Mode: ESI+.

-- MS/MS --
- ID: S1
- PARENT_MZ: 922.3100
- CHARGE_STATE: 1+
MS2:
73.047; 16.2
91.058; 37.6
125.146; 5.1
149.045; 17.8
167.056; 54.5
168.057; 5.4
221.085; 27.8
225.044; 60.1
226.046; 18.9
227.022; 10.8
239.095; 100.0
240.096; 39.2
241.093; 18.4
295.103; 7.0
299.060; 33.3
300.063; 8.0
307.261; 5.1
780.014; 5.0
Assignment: Reads as siloxane background ion. Elutes at 360 s.

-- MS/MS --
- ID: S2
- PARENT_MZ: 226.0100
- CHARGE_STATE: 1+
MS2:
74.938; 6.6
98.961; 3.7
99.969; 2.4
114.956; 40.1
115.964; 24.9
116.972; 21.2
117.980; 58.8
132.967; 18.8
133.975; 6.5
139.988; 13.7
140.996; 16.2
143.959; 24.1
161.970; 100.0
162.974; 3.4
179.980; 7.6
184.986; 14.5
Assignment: Reads as inorganic or metal-containing ion. Elutes at 362 s.

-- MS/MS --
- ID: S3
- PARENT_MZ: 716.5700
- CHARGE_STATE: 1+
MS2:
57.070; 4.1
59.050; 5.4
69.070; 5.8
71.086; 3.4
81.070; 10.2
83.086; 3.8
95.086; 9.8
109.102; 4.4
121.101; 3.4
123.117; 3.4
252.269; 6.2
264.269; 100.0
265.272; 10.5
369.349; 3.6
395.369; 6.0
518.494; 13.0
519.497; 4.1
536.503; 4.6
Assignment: Tentatively the lipid HexCer 34:1;O3 (C40H77NO9, [M+H]+). Elutes at 363 s.
Fragment ions: 536.503 = C34H66NO3+ | 518.494 = C34H64NO2+ | 264.269 = C18H34N+ | 252.269 = C17H34N+ | 109.102 = C8H13+ | 95.086 = C7H11+ | 81.070 = C6H9+ | 69.070 = C5H9+ | 59.050 = C3H7O+ | 57.070 = C4H9+

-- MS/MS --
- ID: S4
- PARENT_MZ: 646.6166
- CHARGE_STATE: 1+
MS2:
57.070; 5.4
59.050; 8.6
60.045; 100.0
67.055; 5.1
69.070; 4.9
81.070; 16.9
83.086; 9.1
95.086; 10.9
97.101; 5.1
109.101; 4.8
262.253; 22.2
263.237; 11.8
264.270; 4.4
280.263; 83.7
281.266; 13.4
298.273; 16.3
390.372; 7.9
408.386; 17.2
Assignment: Tentatively the lipid Cer 42:2;O3 (C42H81NO4, [M+H-H2O]+). Elutes at 363 s.
Fragment ions: 408.386 = C26H50NO2+ | 390.372 = C26H48NO+ | 298.273 = C18H36NO2+ | 280.263 = C18H34NO+ | 264.270 = C18H34N+ | 263.237 = C18H31O+ | 262.253 = C18H32N+ | 109.101 = C8H13+ | 97.101 = C7H13+ | 95.086 = C7H11+ | 83.086 = C6H11+ | 81.070 = C6H9+ | 69.070 = C5H9+ | 67.055 = C5H7+ | 60.045 = C2H6NO+ | 59.050 = C3H7O+ | 57.070 = C4H9+

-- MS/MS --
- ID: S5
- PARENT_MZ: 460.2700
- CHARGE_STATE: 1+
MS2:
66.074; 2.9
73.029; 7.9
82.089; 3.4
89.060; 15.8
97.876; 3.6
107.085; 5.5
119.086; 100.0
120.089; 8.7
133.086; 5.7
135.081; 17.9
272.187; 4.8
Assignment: Tentative formulas, best first: C26H38NO6+ (77% of fragment height). If C26H38NO6+: peaks explained: 272.187 C14H26NO4+, 135.081 C9H11O+, 119.086 C9H11+, 107.085 C8H11+, 73.029 C3H5O2+. Elutes at 366 s.

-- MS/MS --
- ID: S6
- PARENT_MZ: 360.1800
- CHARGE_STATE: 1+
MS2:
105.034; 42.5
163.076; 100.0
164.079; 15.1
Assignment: [M+NH4]+ of C20H22O5; best candidate, uncertain: Di(propylene glycol) dibenzoate, CC(COCC(C)OC(=O)c1ccccc1)OC(=O)c1ccccc1. Class: Benzene and substituted derivatives. Elutes at 366 s.
Fragment ions: 163.076 = C10H11O2+ | 105.034 = C7H5O+
Structure candidates for C20H22O5 [M+NH4]+, most likely first: Di(propylene glycol) dibenzoate, CC(COCC(C)OC(=O)c1ccccc1)OC(=O)c1ccccc1, p=0.63 | 2-(2-benzoyloxypropoxy)propyl benzoate, CC(COC(=O)c1ccccc1)OCC(C)OC(=O)c1ccccc1, p=0.14 | 2-(1-benzoyloxypropan-2-yloxy)propyl benzoate, CC(COC(=O)c1ccccc1)OC(C)COC(=O)c1ccccc1, p=0.06 | 3-(3-benzoyloxypropoxy)propyl benzoate, O=C(OCCCOCCCOC(=O)c1ccccc1)c1ccccc1, p=0.04 | not listed, p=0.13

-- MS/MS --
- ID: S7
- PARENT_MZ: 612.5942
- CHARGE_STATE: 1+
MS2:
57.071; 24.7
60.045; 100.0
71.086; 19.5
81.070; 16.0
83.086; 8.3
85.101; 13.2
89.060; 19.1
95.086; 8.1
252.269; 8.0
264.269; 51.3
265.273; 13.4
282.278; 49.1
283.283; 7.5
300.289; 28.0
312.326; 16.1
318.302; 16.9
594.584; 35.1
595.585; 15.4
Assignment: Tentatively the lipid Cer 38:0;O3 (C38H77NO4, [M+H]+). Elutes at 366 s.
Fragment ions: 594.584 = C38H76NO3+ | 318.302 = C18H40NO3+ | 312.326 = C20H42NO+ | 300.289 = C18H38NO2+ | 282.278 = C18H36NO+ | 264.269 = C18H34N+ | 252.269 = C17H34N+ | 95.086 = C7H11+ | 85.101 = C6H13+ | 83.086 = C6H11+ | 81.070 = C6H9+ | 71.086 = C5H11+ | 60.045 = C2H6NO+ | 57.071 = C4H9+

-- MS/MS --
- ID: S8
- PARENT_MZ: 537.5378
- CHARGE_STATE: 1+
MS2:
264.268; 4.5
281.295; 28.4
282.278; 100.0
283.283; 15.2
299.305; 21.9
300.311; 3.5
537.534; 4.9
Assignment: [M+H]+ of C34H68N2O2; a weak lead is N-[2-(hexadecanoylamino)ethyl]hexadecanamide, CCCCCCCCCCCCCCCC(=O)NCCNC(=O)CCCCCCCCCCCCCCC or something close to it. Class: Fatty Acyls. Elutes at 367 s.
Fragment ions: 537.534 = C34H69N2O2+ (precursor) | 299.305 = C18H39N2O+ | 282.278 = C18H36NO+ | 281.295 = C18H37N2+ | 264.268 = C18H34N+
Structure candidates for C34H68N2O2 [M+H]+, most likely first: N-[2-(hexadecanoylamino)ethyl]hexadecanamide, CCCCCCCCCCCCCCCC(=O)NCCNC(=O)CCCCCCCCCCCCCCC, p=0.68 | not listed, p=0.32

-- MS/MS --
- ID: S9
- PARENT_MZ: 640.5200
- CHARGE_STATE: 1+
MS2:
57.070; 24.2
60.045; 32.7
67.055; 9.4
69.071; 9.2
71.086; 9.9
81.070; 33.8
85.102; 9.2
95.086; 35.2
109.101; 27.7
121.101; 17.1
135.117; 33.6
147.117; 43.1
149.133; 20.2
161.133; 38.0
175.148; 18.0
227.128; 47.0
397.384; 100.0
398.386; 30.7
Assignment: Ion formula probably C37H70NO7+. This scan alone may not settle the call. Elutes at 367 s.
Fragment ions: 227.128 = C12H19O4+ | 175.148 = C13H19+ | 161.133 = C12H17+ | 149.133 = C11H17+ | 147.117 = C11H15+ | 135.117 = C10H15+ | 121.101 = C9H13+ | 109.101 = C8H13+ | 95.086 = C7H11+ | 85.102 = C6H13+ | 81.070 = C6H9+ | 71.086 = C5H11+ | 69.071 = C5H9+ | 67.055 = C5H7+ | 57.070 = C4H9+

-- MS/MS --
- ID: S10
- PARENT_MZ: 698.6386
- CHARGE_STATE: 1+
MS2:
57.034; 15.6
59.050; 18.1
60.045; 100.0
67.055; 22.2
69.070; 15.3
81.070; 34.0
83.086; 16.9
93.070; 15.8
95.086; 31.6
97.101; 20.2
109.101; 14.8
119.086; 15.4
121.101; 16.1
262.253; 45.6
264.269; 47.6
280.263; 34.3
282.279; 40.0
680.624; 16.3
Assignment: Small ions: 121.101 C9H13+, 119.086 C9H11+, 109.101 C8H13+, 97.101 C7H13+, 95.086 C7H11+, 93.070 C7H9+, 83.086 C6H11+, 81.070 C6H9+, 69.070 C5H9+, 67.055 C5H7+, 60.045 C2H6NO+, 59.050 C3H7O+, 57.034 C3H5O+. Elutes at 369 s.

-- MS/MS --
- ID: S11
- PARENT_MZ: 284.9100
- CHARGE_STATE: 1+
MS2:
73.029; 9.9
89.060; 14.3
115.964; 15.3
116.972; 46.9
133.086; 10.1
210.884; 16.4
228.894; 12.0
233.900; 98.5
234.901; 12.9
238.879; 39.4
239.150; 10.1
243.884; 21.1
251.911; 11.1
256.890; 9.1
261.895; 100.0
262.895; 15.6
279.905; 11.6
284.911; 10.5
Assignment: Reads as inorganic or metal-containing ion. Elutes at 370 s.

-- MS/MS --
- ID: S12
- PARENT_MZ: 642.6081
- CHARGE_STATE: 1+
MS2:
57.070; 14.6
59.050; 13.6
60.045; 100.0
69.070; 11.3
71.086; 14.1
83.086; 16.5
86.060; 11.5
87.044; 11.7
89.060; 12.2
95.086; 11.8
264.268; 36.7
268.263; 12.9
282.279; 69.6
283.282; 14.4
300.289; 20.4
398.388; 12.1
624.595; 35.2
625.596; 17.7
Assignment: Ion formula probably C39H80NO5+. This scan alone may not settle the call. Elutes at 371 s.
Fragment ions: 624.595 = C39H78NO4+ | 300.289 = C18H38NO2+ | 282.279 = C18H36NO+ | 268.263 = C17H34NO+ | 264.268 = C18H34N+ | 95.086 = C7H11+ | 87.044 = C4H7O2+ | 86.060 = C4H8NO+ | 83.086 = C6H11+ | 71.086 = C5H11+ | 69.070 = C5H9+ | 60.045 = C2H6NO+ | 59.050 = C3H7O+ | 57.070 = C4H9+

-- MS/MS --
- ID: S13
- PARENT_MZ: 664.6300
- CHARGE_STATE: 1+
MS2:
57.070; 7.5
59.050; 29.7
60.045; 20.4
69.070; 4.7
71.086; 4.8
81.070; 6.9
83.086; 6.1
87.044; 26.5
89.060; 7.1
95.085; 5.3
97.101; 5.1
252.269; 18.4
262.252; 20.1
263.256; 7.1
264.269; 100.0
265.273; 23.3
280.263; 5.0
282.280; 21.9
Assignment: Ion C42H82NO4+, likely [M+H]+ of C42H81NO4; structure open. Elutes at 371 s.
Fragment ions: 282.280 = C18H36NO+ | 280.263 = C18H34NO+ | 264.269 = C18H34N+ | 262.252 = C18H32N+ | 252.269 = C17H34N+ | 97.101 = C7H13+ | 95.085 = C7H11+ | 87.044 = C4H7O2+ | 83.086 = C6H11+ | 81.070 = C6H9+ | 71.086 = C5H11+ | 69.070 = C5H9+ | 60.045 = C2H6NO+ | 59.050 = C3H7O+ | 57.070 = C4H9+

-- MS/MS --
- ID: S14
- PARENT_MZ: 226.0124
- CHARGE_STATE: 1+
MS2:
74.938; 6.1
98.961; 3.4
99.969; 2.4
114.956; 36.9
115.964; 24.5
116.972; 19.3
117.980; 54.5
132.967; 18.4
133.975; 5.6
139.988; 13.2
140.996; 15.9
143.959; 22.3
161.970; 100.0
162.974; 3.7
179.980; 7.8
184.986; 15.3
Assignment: Reads as inorganic or metal-containing ion. Elutes at 372 s.

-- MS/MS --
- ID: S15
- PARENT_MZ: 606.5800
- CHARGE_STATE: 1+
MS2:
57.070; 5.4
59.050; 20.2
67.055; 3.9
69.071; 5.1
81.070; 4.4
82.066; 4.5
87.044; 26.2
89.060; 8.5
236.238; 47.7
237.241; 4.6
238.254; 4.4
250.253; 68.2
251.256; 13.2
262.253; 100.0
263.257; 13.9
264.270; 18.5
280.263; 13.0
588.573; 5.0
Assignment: Ion C39H76NO3+, likely [M+H]+ of C39H75NO3; structure open. This scan alone may not settle the call. Elutes at 373 s.
Fragment ions: 588.573 = C39H74NO2+ | 280.263 = C18H34NO+ | 264.270 = C18H34N+ | 262.253 = C18H32N+ | 250.253 = C17H32N+ | 238.254 = C16H32N+ | 236.238 = C16H30N+ | 87.044 = C4H7O2+ | 82.066 = C5H8N+ | 81.070 = C6H9+ | 69.071 = C5H9+ | 59.050 = C3H7O+ | 57.070 = C4H9+

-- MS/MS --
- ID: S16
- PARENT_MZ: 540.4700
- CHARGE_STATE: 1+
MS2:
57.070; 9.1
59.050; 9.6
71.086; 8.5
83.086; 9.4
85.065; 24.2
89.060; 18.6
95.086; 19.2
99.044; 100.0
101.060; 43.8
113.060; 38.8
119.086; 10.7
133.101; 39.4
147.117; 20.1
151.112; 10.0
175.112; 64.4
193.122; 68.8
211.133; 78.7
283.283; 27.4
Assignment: Small ions: 147.117 C11H15+, 133.101 C10H13+, 119.086 C9H11+, 95.086 C7H11+, 89.060 C4H9O2+, 83.086 C6H11+, 71.086 C5H11+, 59.050 C3H7O+, 57.070 C4H9+. Possible markers: 89.060 (polyethylene glycol unit). Elutes at 374 s.

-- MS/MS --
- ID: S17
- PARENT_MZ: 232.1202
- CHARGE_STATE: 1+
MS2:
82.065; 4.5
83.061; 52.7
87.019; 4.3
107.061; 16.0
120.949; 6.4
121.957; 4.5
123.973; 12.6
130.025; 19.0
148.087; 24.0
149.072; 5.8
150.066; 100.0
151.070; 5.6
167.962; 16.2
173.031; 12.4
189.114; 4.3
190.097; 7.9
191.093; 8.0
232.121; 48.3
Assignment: Ion C11H14N5O+, likely [M+H]+ of C11H13N5O; structure open. Elutes at 374 s.
Fragment ions: 232.121 = C11H14N5O+ (precursor) | 191.093 = C9H11N4O+ | 190.097 = C10H12N3O+ | 189.114 = C10H13N4+ | 150.066 = C7H8N3O+ | 149.072 = C8H9N2O+ | 148.087 = C8H10N3+ | 107.061 = C6H7N2+ | 83.061 = C4H7N2+ | 82.065 = C5H8N+

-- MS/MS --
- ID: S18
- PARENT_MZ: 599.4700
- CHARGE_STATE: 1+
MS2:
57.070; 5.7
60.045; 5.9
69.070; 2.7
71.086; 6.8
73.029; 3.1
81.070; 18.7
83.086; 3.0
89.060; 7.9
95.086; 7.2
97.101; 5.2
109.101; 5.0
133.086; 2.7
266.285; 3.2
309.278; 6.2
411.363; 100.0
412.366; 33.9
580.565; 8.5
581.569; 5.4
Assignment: Ion C38H63O5+, likely [M+H]+ of C38H62O5; structure open. Class: Steroids and steroid derivatives. Elutes at 375 s.
Fragment ions: 411.363 = C29H47O+ | 309.278 = C20H37O2+ | 109.101 = C8H13+ | 97.101 = C7H13+ | 95.086 = C7H11+ | 81.070 = C6H9+ | 71.086 = C5H11+ | 57.070 = C4H9+
Structure candidates for C38H62O5 [M+H]+, most likely first: CCC(CCC(C)C1CCC2C3C(=O)C=C4CC(OC(=O)CCCCCCCC(=O)O)CCC4(C)C3CCC12C)C(C)C (in silico), p=0.13 | CCCCCCCCCCCCC=CC12C(=O)OC3(C)OC4(C)OC(=O)C(=CC1CCCCCCCCCCCC)C4C32, p=0.06 | not listed, p=0.81

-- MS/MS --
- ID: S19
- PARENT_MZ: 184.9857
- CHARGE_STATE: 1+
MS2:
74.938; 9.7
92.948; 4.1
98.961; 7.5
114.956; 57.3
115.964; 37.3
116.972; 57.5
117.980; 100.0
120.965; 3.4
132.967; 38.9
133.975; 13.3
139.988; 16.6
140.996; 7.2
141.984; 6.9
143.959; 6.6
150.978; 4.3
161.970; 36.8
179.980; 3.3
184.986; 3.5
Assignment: Reads as inorganic or metal-containing ion. Elutes at 375 s.

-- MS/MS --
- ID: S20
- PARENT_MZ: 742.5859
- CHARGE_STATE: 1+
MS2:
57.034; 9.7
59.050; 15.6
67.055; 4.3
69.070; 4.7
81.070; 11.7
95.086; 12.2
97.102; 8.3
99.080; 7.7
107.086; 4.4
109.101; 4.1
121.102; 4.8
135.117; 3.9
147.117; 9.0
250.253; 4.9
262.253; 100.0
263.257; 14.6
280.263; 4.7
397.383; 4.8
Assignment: Ion formula probably C42H80NO9+. This scan alone may not settle the call. Elutes at 376 s.
Fragment ions: 397.383 = C29H49+ | 280.263 = C18H34NO+ | 262.253 = C18H32N+ | 250.253 = C17H32N+ | 147.117 = C11H15+ | 121.102 = C9H13+ | 109.101 = C8H13+ | 107.086 = C8H11+ | 99.080 = C6H11O+ | 97.102 = C7H13+ | 95.086 = C7H11+ | 81.070 = C6H9+ | 69.070 = C5H9+ | 67.055 = C5H7+ | 59.050 = C3H7O+ | 57.034 = C3H5O+

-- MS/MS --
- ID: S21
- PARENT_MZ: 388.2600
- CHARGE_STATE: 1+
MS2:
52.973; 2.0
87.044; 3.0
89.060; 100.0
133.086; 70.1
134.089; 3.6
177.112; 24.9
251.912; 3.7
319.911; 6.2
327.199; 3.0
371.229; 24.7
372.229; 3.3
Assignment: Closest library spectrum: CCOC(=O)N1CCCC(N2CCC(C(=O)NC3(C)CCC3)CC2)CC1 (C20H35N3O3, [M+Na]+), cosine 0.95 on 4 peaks; too weak to name it. Tentative formulas, best first: C20H39NO4P+ (65% of fragment height). Small ions: 89.060 C4H9O2+. Possible markers: 89.060 (polyethylene glycol unit). Elutes at 376 s.

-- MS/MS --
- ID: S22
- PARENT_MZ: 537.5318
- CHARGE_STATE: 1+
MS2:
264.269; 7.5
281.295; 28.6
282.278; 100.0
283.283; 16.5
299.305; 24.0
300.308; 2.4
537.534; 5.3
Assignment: [M+H]+ of C34H68N2O2; a weak lead is N-[2-(hexadecanoylamino)ethyl]hexadecanamide, CCCCCCCCCCCCCCCC(=O)NCCNC(=O)CCCCCCCCCCCCCCC or something close to it. Class: Fatty Acyls. Elutes at 378 s.
Fragment ions: 537.534 = C34H69N2O2+ (precursor) | 299.305 = C18H39N2O+ | 282.278 = C18H36NO+ | 281.295 = C18H37N2+ | 264.269 = C18H34N+
Structure candidates for C34H68N2O2 [M+H]+, most likely first: N-[2-(hexadecanoylamino)ethyl]hexadecanamide, CCCCCCCCCCCCCCCC(=O)NCCNC(=O)CCCCCCCCCCCCCCC, p=0.68 | not listed, p=0.32

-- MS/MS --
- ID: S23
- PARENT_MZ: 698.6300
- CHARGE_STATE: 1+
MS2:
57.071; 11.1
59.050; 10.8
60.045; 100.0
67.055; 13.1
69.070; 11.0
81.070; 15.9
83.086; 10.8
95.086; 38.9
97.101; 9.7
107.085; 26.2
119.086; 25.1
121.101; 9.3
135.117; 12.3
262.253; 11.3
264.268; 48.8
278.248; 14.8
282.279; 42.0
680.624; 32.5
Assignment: Tentatively the lipid Cer 42:1;O5 (C42H83NO6, [M+H]+). Elutes at 379 s.
Fragment ions: 680.624 = C42H82NO5+ | 282.279 = C18H36NO+ | 278.248 = C18H32NO+ | 264.268 = C18H34N+ | 262.253 = C18H32N+ | 135.117 = C10H15+ | 121.101 = C9H13+ | 119.086 = C9H11+ | 107.085 = C8H11+ | 97.101 = C7H13+ | 95.086 = C7H11+ | 83.086 = C6H11+ | 81.070 = C6H9+ | 69.070 = C5H9+ | 67.055 = C5H7+ | 60.045 = C2H6NO+ | 59.050 = C3H7O+ | 57.071 = C4H9+

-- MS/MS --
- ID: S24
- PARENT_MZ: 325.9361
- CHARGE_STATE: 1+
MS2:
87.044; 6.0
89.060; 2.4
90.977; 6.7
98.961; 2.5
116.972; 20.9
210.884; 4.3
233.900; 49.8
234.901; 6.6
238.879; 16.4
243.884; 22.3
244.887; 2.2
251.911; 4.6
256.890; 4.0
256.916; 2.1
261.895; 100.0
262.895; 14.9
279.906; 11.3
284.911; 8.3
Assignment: Reads as inorganic or metal-containing ion. Elutes at 380 s.

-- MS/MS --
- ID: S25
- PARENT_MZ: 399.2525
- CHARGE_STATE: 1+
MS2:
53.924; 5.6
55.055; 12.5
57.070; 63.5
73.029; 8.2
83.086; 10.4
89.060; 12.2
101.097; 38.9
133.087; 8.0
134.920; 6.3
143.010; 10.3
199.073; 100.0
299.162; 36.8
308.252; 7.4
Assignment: [M+H]+ of C18H39O7P, probably Tri(butoxyethyl)phosphate, CCCCOCCOP(=O)(OCCOCCCC)OCCOCCCC. Class: Organic phosphoric acids and derivatives. Elutes at 382 s.
Fragment ions: 299.162 = C12H28O6P+ (*OP(=O)(OCCOCCCC)OCCOCCCC) | 199.073 = C6H16O5P+ | 143.010 = C2H8O5P+ | 133.087 = C6H13O3+ | 101.097 = C6H13O+ (*CCOCCCC) | 89.060 = C4H9O2+ | 83.086 = C6H11+ | 73.029 = C3H5O2+ | 57.070 = C4H9+ (*CCCC) | 55.055 = C4H7+
Structure candidates for C18H39O7P [M+H]+, most likely first: Tri(butoxyethyl)phosphate, CCCCOCCOP(=O)(OCCOCCCC)OCCOCCCC, p=0.88 | not listed, p=0.12

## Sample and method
Sample origin: Homo sapiens
Mass spectrometer: Q Exactive
Sample metadata: material: feces; method: C18 reverse phase, positive ESI, Q Exactive; extract: ethanol-water (9:1)
Tags: SEED, untargeted metabolomics, fecal
Repository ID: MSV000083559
